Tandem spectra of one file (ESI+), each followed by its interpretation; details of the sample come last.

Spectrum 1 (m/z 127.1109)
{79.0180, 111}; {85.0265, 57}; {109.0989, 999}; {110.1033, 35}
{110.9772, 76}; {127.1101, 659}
Composition C8H15O+; not identified further. A better scan would help confirm this. Elutes at 1.8 min.

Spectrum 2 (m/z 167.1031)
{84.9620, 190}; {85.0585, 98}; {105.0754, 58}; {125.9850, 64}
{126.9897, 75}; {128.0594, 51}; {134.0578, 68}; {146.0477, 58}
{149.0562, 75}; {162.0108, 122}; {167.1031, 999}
Tentative composition C6H11N6+. A better scan would help confirm this. Elutes at 1.9 min.

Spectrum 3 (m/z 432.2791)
{85.0217, 55}; {89.0594, 262} (C4H9O2+); {133.0226, 47}; {133.0835, 222}
{147.0442, 51} (C9H7O2+); {159.0944, 58}; {169.0384, 55}; {175.0430, 49}
{177.1099, 280} (C8H17O4+); {179.1248, 69}; {209.0836, 44}; {217.0819, 71}
{220.0654, 42}; {221.0394, 58}; {221.1350, 340}; {234.9917, 51}
{245.0538, 49}; {251.1664, 44}; {254.0503, 44}; {265.1724, 84}
{267.1729, 44}; {271.0559, 44}; {279.8315, 71}; {283.0456, 78}
{284.0484, 47}; {284.0782, 71}; {304.1057, 47}; {313.0807, 78}
{324.9879, 84}; {327.2053, 62}; {345.1190, 58}; {362.2104, 71}
{405.1299, 58}; {415.2551, 999} (C18H39O10+ (NH3 lost)); {416.2541, 122}; {432.2789, 342} (precursor)
Likely Nonaethylene glycol, OCCOCCOCCOCCOCCOCCOCCOCCOCCO (C18H38O10, [M+NH4]+). A better scan would help confirm this. Confidence 0.81. Elutes at 1.9 min.
Chance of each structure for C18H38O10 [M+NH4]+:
- Nonaethylene glycol, OCCOCCOCCOCCOCCOCCOCCOCCOCCO, p=0.81
- something else, p=0.19

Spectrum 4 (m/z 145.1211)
{81.0693, 21}; {83.0823, 20}; {85.0675, 23}; {97.0977, 30}
{109.1003, 999} (C8H13+ (2 H2O lost)); {111.0958, 22}; {127.1104, 891} (C8H15O+ (H2O lost)); {128.1155, 39}
{145.1220, 163} (precursor)
C8H17O2+; most likely C8H16O2 as [M+H]+. No structure assigned. Confidence 0.86. Elutes at 2.0 min.
Chance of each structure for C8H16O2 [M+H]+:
- Tetrahydro-2,5-dimethyl-2H-pyranmethanol, CC1CCC(C)(CO)OC1, p=0.13
- something else, p=0.87

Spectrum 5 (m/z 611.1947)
{93.0681, 124} (C7H9+); {123.1119, 104}; {129.0528, 69} (C6H9O3+); {136.0174, 69}
{153.0164, 239} (C7H5O4+); {171.0162, 115}; {177.0496, 127}; {178.0552, 71}
{179.0443, 87}; {195.0397, 113}; {219.0301, 62} (C11H7O5+); {243.0999, 62} (C15H15O3+)
{258.0508, 99}; {263.0480, 67}; {269.1876, 69} (C19H25O+); {285.0972, 64} (C13H17O7+)
{287.0500, 67}; {287.2261, 76}; {301.0682, 470} (C16H13O6+); {303.0373, 62}
{303.0845, 999} (C16H15O6+); {304.0941, 113}; {315.0304, 67}; {345.0996, 140} (C11H21O12+)
{369.0952, 83} (C20H17O7+); {378.9969, 87}; {405.0793, 78} (C19H17O10+); {407.6536, 67}
{447.0969, 67}; {463.1537, 74} (C23H27O10+ (C5H8O5 lost)); {465.1497, 90} (C26H25O8+ (C2H10O7 lost)); {466.1133, 71}
{485.0952, 129} (C20H21O14+ (C8H14O lost)); {487.0840, 74}; {523.7021, 62}; {609.1819, 67}
[M+H]+ of C28H34O15; probably Hesperidin, COc1ccc(C2CC(=O)c3c(O)cc(OC4OC(COC5OC(C)C(O)C(O)C5O)C(O)C(O)C4O)cc3O2)cc1O or a near isomer. Class: Flavonoids. Confidence 0.90. Elutes at 2.2 min.
Chance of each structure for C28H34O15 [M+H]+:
- Neohesperidin, COc1ccc(C2CC(=O)c3c(O)cc(OC4OC(CO)C(O)C(O)C4OC4OC(C)C(O)C(O)C4O)cc3O2)cc1O, p=0.07
- Hesperidin, COc1ccc(C2CC(=O)c3c(O)cc(OC4OC(COC5OC(C)C(O)C(O)C5O)C(O)C(O)C4O)cc3O2)cc1O, p=0.05
- COc1ccc(C=CC(=O)c2c(O)cc(OC3OC(CO)C(O)C(O)C3OC3OC(C)C(O)C(O)C3O)cc2O)cc1O, p=0.04
- COc1cc(O)cc(C2CC(=O)c3c(O)cc(OC4OC(CO)C(O)C(O)C4OC4OC(C)C(O)C(O)C4O)cc3O2)c1, p=0.04
- Clematin, COc1cc(C2CC(=O)c3c(O)cc(OC4OC(COC5OC(C)C(O)C(O)C5O)C(O)C(O)C4O)cc3O2)ccc1O, p=0.04
- something else, p=0.76

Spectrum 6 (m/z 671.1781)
{85.0263, 64}; {97.0268, 23}; {135.1144, 25}; {145.0471, 33}
{156.0097, 50}; {192.9767, 26}; {249.0858, 25}; {270.0628, 23}
{285.0076, 43} (C7H9O12+); {287.0232, 47} (C7H11O12+); {289.0345, 31}; {300.0297, 30}
{301.0339, 37}; {315.0484, 41} (C16H11O7+); {332.0479, 129}; {333.0546, 54}
{333.0909, 21}; {347.0738, 999} (C17H15O8+); {348.0762, 265}; {349.0793, 46}
{392.1143, 33}; {399.0484, 29}; {453.2285, 21}; {509.1270, 55} (C23H25O13+ (C6H10O5 lost))
{510.1372, 22}; {577.0748, 24}; {584.0554, 21}; {584.1404, 49}
{621.1084, 21}; {667.3051, 28}
C29H35O18+; most likely C29H34O18 as [M+H]+. No structure assigned. Class: Flavonoids. Confidence 0.93. Elutes at 2.2 min.
Chance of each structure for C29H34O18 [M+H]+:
- COc1cc(-c2oc3cc(O)c(OC)c(O)c3c(=O)c2OC2OC(COC3OC(CO)C(O)C(O)C3O)C(O)C(O)C2O)ccc1O, p=0.08
- Limocitrin 3-O-sophoroside, COc1cc(-c2oc3c(OC)c(O)cc(O)c3c(=O)c2OC2OC(CO)C(O)C(O)C2OC2OC(CO)C(O)C(O)C2O)ccc1O, p=0.03
- COc1cc(-c2oc3c(OC)c(O)cc(O)c3c(=O)c2OC2OC(COC3OC(CO)C(O)C(O)C3O)C(O)C(O)C2O)ccc1O (in silico), p=0.03
- something else, p=0.86

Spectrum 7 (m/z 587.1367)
{145.1170, 107}; {151.0739, 56}; {155.0866, 59}; {159.0748, 71}
{195.0661, 74} (C10H11O4+); {216.0939, 68}; {240.0208, 65}; {250.0838, 80}
{253.0476, 65}; {269.1168, 65} (C17H17O3+); {302.0547, 68}; {320.9946, 74}
{321.1256, 59}; {332.1315, 62}; {337.0724, 128}; {357.1326, 62}
{359.0660, 89}; {362.0226, 80}; {367.0857, 65}; {369.1770, 89}
{426.1705, 56}; {436.1154, 71}; {438.0833, 62}; {451.1385, 71}
{455.0897, 143} (C21H20NaO10+ (C5H8O4 lost)); {456.1090, 56}; {460.1197, 74}; {469.1755, 71}
{518.1135, 89}; {520.2175, 68}; {523.1414, 59}; {581.0734, 59}
{584.3348, 56}; {584.6182, 65}; {585.2597, 56}; {587.1330, 999} (precursor)
Tentative composition C26H28NaO14+. Confidence 0.60. Elutes at 2.3 min.

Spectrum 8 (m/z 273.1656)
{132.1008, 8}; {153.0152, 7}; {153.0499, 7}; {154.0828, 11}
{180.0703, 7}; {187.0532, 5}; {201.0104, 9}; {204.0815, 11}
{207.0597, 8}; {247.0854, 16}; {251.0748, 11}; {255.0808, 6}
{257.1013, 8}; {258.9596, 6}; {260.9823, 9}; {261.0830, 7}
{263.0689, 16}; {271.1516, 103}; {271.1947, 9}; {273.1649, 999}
Tentative composition C12H26NaO5+. This ion alone may not settle the call. Elutes at 2.3 min.

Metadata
Organism: Citrus sinensis
Instrument: maXis 4G
Sample metadata: material: leaf; extract: ethanol (100%)
Title: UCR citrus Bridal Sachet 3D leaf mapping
Keywords: citrus, orange, HLB, greening, leaf
